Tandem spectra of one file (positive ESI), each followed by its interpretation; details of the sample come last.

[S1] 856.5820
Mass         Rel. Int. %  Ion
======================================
86.1060      20
146.9340     17
184.0220     35           C5H7NNaO5+
464.2440     4
502.4051     4
511.5100     5
651.6130     15
673.5291     100
797.5101     29
798.0471     3
Interpretation: Likely the lipid PC 40:6 (C48H84NO8P, [M+Na]+). Another ion of the same compound would help confirm this. It comes off at 27.1 min.

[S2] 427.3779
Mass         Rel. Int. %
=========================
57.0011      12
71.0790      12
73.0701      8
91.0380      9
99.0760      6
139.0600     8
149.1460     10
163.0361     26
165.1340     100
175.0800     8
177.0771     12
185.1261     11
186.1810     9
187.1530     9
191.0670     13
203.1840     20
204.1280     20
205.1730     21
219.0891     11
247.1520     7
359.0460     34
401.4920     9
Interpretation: Composition C26H51O4+; not identified further. This scan alone may not settle the call. Much of the strong signal is not assigned to this ion. It comes off at 27.1 min.

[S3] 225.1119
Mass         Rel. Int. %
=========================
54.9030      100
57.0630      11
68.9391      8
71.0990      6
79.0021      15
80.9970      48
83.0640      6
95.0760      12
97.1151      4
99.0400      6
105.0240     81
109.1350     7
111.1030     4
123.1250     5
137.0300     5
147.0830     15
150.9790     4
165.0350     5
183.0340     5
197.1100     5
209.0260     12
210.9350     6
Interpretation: Composition C12H17O4+; not identified further. This scan alone may not settle the call. It comes off at 27.1 min.

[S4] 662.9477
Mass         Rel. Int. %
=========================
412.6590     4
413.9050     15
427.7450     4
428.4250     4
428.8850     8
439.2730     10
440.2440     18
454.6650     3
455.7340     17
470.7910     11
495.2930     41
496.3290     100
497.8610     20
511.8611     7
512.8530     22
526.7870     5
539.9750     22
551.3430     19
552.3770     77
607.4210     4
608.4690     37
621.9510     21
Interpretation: Reads as inorganic or metal-containing ion. This scan alone may not settle the call. It comes off at 27.1 min.

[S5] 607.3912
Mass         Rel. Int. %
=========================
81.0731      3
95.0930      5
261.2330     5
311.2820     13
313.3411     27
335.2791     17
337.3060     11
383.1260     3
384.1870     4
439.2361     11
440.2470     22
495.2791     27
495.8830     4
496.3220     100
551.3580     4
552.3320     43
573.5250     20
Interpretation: Tentative composition C38H56O4P+. This scan alone may not settle the call. It comes off at 27.1 min.

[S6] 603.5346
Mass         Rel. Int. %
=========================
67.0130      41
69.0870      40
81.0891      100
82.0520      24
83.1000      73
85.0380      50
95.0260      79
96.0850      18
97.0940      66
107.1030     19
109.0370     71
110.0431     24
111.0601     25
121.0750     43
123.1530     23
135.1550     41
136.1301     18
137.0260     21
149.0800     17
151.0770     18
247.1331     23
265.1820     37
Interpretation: Composition C39H71O4+; not identified further. This scan alone may not settle the call. Much of the strong signal is not assigned to this ion. It comes off at 27.1 min.

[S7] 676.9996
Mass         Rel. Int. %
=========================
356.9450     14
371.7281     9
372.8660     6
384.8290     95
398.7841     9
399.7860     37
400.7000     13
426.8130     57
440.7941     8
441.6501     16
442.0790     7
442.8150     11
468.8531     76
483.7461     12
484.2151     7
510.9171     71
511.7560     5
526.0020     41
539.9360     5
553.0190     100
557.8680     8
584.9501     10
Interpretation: Reads as inorganic or metal-containing ion. It comes off at 27.1 min.

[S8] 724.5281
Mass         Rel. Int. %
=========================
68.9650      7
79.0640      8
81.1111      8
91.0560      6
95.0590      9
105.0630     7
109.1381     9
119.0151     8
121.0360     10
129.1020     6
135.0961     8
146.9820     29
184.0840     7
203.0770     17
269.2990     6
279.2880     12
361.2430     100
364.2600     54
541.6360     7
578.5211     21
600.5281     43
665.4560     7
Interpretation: Composition C41H75NO7P+; not identified further. It comes off at 27.1 min.

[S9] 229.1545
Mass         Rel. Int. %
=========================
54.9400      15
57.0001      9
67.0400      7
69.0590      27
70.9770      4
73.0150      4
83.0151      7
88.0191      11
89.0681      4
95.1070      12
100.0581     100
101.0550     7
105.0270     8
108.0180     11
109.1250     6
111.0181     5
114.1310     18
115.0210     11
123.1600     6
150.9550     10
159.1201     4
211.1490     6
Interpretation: Tentative composition C11H21N2O3+. This scan alone may not settle the call. Much of the strong signal is not assigned to this ion. It comes off at 27.1 min.

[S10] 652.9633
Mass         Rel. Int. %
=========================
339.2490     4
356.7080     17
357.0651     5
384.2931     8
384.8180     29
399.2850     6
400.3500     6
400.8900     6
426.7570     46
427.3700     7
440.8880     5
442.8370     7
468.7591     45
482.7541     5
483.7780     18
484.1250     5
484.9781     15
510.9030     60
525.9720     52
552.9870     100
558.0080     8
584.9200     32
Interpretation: Reads as inorganic or metal-containing ion. It comes off at 27.1 min.

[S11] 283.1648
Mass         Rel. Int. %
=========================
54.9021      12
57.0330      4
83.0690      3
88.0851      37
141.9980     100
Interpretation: Tentative composition C14H23N2O4+. This scan alone may not settle the call. Much of the strong signal is not assigned to this ion. It comes off at 27.1 min.

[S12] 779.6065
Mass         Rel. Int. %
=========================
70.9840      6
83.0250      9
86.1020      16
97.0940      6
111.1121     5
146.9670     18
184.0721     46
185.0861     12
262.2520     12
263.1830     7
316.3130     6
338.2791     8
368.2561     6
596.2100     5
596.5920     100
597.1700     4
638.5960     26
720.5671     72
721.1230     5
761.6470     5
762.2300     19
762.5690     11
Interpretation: Tentative composition C45H84N2O6P+. It comes off at 27.1 min.

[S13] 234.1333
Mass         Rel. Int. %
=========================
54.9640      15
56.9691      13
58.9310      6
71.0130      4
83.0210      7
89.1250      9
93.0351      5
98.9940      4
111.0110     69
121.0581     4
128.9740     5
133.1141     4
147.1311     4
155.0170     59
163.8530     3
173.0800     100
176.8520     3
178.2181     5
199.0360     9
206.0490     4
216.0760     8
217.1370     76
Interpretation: Tentative composition C10H20NO5+. This scan alone may not settle the call. Much of the strong signal is not assigned to this ion. It comes off at 27.1 min.

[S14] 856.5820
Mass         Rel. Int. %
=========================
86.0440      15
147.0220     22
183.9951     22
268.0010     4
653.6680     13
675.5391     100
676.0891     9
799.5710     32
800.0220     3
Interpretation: Composition C48H84NNaO8P+; not identified further. Another ion of the same compound would help confirm this. It comes off at 27.1 min.

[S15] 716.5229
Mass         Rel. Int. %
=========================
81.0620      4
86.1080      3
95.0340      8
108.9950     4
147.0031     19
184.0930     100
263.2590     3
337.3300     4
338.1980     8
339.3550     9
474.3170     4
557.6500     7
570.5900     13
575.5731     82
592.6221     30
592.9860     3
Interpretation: Composition C39H75NO8P+; not identified further. This scan alone may not settle the call. Much of the strong signal is not assigned to this ion. It comes off at 27.1 min.

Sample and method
Sample origin: Homo sapiens
Acquired on: Orbitrap Eclipse
Preparation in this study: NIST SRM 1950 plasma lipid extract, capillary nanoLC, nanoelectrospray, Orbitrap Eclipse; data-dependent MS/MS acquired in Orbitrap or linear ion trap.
Study design: Lipidomics of NIST SRM 1950 reference plasma was used to test a capillary LC/nanoelectrospray method on an Orbitrap Tribrid instrument. MS/MS acquisition in the Orbitrap analyzer was compared with acquisition in the quadrupole linear ion trap (QLT), each in triplicate.
Method: MS/MS in quadrupole linear ion trap
Material: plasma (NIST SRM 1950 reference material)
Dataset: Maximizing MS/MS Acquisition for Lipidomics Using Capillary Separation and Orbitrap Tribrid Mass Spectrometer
